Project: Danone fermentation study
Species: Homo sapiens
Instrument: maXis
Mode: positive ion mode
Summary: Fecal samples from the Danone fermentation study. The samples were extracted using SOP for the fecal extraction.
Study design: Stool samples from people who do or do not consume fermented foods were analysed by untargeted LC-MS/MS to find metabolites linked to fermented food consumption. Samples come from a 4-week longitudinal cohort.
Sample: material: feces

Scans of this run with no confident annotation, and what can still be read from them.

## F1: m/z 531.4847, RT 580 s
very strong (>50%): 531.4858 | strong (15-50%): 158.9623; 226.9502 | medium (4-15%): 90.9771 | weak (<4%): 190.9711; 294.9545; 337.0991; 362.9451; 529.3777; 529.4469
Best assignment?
Best ion formula, uncertain: C32H64N2NaO2+. This ion alone may not settle the call.

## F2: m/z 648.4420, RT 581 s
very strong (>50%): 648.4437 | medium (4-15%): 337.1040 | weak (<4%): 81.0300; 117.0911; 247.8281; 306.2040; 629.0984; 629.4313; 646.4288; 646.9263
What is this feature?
Small ions: 117.0911 C6H13O2+.

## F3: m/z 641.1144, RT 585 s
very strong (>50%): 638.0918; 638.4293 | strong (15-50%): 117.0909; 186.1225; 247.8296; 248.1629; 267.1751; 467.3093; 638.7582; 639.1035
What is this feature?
Best ion formula, uncertain: C30H25O16+. This scan alone may not settle the call. Some main peaks are unassigned, so the spectrum may be mixed.
